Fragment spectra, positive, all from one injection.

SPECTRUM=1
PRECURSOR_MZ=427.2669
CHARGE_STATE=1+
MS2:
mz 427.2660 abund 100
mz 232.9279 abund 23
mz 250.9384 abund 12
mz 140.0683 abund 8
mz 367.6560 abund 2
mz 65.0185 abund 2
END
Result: Ion formula C21H40NaO7+; adduct and structure open. Another ion of the same compound would help confirm this. Elutes at 3.8 min.

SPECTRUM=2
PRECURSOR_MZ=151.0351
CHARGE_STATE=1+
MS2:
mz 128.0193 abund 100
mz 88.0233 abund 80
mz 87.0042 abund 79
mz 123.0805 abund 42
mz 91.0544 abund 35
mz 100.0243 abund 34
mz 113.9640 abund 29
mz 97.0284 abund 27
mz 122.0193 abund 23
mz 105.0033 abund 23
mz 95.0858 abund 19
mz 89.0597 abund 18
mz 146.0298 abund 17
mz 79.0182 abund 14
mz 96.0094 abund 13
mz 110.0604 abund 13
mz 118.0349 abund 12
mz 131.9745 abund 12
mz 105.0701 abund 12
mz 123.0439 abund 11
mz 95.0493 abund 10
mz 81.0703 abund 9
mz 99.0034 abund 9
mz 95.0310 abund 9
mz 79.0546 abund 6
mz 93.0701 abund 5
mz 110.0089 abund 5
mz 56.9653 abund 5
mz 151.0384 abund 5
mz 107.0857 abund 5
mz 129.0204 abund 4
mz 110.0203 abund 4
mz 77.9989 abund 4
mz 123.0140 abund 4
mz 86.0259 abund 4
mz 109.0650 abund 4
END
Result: By mass alone: 97.0284 C5H5O2+, 95.0493 C6H7O+, 79.0546 C6H7+. Formula: undetermined. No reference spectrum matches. Elutes at 3.8 min.

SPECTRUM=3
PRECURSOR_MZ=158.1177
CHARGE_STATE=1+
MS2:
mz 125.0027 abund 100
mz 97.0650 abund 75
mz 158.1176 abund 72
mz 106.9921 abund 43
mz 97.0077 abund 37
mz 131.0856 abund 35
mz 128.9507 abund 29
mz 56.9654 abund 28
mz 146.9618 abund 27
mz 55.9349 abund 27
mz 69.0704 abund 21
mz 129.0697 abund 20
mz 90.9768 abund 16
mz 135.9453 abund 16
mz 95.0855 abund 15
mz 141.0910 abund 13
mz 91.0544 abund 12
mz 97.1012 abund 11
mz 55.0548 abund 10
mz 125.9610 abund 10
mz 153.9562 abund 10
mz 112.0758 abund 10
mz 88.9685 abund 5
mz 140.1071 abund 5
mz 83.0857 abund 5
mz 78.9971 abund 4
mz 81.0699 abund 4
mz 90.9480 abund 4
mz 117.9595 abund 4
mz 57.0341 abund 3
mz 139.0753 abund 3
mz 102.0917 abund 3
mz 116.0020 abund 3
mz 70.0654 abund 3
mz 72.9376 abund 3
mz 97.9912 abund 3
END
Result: Tentative composition C8H16NO2+. This scan alone may not settle the call. Some main peaks are unassigned, so the spectrum may be mixed. Elutes at 3.8 min.

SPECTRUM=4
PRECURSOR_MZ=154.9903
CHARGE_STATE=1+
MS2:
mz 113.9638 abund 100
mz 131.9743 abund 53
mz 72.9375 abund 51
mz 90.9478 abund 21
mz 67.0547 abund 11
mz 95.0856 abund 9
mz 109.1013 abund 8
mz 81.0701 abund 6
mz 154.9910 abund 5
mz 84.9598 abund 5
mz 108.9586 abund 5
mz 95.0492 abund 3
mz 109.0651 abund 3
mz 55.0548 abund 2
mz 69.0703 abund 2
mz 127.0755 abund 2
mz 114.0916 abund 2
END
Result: Reads as inorganic or metal-containing ion. Elutes at 3.8 min.

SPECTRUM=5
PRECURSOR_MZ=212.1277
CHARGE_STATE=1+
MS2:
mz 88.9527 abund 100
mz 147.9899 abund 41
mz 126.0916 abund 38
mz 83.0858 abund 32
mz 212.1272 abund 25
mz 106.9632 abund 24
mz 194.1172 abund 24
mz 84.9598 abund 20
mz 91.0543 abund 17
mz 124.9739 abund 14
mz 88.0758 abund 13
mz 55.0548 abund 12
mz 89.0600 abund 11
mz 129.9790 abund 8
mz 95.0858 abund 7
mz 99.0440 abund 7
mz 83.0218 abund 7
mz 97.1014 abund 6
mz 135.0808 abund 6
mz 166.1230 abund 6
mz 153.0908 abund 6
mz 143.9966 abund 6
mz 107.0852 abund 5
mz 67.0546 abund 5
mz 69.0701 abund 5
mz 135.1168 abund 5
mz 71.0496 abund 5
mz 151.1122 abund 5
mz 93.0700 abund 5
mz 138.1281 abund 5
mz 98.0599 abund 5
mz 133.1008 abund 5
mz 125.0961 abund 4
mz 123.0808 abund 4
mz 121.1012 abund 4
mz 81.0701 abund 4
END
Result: Tentative composition C11H18NO3+. Some main peaks are unassigned, so the spectrum may be mixed. Elutes at 3.8 min.

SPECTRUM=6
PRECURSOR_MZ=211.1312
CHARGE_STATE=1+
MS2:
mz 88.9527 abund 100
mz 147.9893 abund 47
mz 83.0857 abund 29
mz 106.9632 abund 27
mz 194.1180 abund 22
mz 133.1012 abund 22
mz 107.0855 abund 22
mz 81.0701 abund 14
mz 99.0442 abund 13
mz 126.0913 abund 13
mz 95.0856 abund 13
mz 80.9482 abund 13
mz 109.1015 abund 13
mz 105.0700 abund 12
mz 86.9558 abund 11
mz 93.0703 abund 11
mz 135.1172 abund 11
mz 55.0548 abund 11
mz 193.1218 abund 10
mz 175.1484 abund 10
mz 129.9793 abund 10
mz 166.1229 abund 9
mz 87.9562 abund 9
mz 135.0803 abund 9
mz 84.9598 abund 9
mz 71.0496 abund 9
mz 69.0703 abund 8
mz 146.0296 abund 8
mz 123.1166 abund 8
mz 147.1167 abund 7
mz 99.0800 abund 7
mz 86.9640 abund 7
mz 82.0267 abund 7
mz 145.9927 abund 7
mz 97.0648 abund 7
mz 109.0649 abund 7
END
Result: Tentative composition C10H20NaO3+. This spectrum alone may not be enough to confirm it. Some main peaks are unassigned, so the spectrum may be mixed. Elutes at 3.8 min.

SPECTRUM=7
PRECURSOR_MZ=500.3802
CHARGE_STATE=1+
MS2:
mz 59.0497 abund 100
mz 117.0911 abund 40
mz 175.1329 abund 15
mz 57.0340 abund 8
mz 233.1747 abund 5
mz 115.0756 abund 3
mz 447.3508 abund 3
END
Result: Likely PPG (8), CC(O)COC(C)COC(C)COC(C)COC(C)COC(C)COC(C)COC(C)CO (C24H50O9, [M+NH4]+). Elutes at 3.8 min.
Peaks: 57.0340 C3H5O+; 59.0497 C3H7O+; 117.0911 C6H13O2+; 175.1329 C9H19O3+; 233.1747 C12H25O4+
Chance of each structure for C24H50O9 [M+NH4]+: 0.72 PPG (8), CC(O)COC(C)COC(C)COC(C)COC(C)COC(C)COC(C)COC(C)CO; 0.06 CC(O)COC(C)COC(C)COC(C)COCC(C)OCC(C)OCC(C)OCC(C)O; 0.22 something else

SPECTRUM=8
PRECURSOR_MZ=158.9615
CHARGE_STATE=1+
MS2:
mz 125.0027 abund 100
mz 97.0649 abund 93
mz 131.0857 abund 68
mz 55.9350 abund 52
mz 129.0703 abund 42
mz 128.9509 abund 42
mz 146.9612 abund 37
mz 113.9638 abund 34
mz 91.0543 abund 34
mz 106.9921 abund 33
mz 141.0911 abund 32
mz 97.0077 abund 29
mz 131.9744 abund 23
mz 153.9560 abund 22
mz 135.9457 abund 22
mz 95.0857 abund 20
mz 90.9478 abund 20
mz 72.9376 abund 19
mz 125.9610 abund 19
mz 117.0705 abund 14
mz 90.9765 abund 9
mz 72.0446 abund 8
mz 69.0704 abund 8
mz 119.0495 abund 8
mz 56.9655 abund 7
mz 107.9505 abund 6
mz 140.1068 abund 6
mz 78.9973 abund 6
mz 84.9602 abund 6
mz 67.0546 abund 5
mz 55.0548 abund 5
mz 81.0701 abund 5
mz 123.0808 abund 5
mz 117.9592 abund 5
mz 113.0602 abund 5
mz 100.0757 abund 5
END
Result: Reads as iron adduct ion (FeC3H5NO3+). Elutes at 3.8 min.

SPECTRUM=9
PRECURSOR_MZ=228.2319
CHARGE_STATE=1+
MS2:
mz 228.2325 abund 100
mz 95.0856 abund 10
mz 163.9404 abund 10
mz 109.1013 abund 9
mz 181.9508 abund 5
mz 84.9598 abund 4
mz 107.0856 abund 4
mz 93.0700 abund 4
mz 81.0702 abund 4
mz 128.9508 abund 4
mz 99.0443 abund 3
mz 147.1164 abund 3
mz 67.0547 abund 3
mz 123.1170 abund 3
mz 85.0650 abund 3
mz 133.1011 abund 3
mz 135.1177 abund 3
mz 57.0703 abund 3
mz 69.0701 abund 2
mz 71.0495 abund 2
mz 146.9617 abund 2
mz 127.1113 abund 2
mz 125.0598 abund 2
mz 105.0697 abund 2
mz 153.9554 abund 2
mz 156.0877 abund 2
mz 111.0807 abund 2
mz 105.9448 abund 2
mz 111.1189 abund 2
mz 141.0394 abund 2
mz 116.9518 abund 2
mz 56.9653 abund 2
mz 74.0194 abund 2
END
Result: Tentative composition C14H30NO+. This scan alone may not settle the call. Elutes at 3.8 min.

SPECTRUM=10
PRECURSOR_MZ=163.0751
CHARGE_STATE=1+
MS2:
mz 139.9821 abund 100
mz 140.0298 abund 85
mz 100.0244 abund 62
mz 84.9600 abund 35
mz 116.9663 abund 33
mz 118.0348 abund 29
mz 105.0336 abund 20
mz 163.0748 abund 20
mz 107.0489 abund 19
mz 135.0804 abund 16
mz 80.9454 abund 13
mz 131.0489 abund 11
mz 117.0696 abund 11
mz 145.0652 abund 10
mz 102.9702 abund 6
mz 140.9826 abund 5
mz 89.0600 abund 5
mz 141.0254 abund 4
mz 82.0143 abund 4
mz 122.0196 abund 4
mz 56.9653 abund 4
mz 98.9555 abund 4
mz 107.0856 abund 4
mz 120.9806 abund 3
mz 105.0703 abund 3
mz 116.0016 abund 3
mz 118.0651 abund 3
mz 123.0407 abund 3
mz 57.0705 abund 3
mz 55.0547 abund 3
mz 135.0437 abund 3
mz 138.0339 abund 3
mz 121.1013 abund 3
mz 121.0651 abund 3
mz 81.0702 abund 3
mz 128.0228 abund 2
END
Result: Tentative composition C10H11O2+. May be an in-source fragment. Some main peaks are unassigned, so the spectrum may be mixed. Elutes at 3.8 min.

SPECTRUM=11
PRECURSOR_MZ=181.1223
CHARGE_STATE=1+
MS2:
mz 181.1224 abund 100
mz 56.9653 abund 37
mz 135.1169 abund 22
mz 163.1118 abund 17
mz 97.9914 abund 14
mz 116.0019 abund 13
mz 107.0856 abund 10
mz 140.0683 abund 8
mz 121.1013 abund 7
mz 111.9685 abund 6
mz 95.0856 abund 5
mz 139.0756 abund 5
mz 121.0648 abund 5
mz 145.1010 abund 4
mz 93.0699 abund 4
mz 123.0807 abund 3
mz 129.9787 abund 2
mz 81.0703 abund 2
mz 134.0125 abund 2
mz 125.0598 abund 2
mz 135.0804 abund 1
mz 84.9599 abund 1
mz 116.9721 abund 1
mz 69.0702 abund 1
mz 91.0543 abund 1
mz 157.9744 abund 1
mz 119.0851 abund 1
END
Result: Ion formula C11H17O2+; adduct and structure open. Elutes at 3.8 min.
Peaks: 81.0703 C6H9+ loss of C5H8O2; 93.0699 C7H9+ loss of C4H8O2; 95.0856 C7H11+ loss of C4H6O2; 107.0856 C8H11+ loss of C3H6O2; 121.0648 C8H9O+ loss of C3H8O; 121.1013 C9H13+ loss of C2H4O2; 123.0807 C8H11O+ loss of C3H6O; 125.0598 C7H9O2+ loss of C4H8; 135.1169 C10H15+ loss of CH2O2; 139.0756 C8H11O2+ loss of C3H6; 145.1010 C11H13+ loss of 2 H2O; 163.1118 C11H15O+ loss of H2O; 181.1224 precursor

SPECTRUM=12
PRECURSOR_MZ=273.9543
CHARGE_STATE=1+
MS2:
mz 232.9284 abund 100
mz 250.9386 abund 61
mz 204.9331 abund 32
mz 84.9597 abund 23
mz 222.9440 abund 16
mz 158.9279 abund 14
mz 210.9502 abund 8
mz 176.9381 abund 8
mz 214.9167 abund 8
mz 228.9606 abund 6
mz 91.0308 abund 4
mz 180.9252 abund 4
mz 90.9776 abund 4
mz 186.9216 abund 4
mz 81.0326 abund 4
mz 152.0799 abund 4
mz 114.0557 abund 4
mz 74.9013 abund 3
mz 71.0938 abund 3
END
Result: Reads as inorganic or metal-containing ion. Elutes at 3.8 min.

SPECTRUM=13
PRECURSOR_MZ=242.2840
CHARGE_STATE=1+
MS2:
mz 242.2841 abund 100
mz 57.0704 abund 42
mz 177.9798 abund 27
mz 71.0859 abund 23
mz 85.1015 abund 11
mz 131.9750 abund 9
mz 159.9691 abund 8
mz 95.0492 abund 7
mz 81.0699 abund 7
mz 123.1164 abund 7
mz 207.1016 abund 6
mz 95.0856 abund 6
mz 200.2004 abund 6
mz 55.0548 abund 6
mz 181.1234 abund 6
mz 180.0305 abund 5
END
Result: Ion formula C16H36N+; adduct and structure open. Elutes at 3.8 min.

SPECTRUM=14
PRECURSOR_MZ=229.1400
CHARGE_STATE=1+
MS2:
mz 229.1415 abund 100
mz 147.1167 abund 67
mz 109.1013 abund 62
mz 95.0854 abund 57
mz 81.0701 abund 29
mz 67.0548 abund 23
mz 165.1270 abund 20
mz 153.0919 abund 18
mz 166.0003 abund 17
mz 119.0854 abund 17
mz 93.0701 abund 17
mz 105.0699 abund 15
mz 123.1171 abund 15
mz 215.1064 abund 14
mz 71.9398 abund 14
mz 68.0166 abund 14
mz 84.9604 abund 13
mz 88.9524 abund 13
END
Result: Formula: undetermined. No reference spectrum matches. Elutes at 3.9 min.

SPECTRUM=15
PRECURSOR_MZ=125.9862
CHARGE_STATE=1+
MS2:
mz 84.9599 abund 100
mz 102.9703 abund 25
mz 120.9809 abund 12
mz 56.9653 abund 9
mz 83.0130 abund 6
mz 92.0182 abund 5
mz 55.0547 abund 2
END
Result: Reads as calcium adduct ion (CaC3H4NO2+). Elutes at 3.9 min.

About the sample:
Species: Homo sapiens
MS platform: Q Exactive
Preparation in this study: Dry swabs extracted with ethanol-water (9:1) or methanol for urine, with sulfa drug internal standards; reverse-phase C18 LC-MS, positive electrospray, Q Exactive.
Run type: standard
Method: C18 positive ESI, Q Exactive
Material: standard mix of compounds
Data set: Amerindians UrbanizationGradient
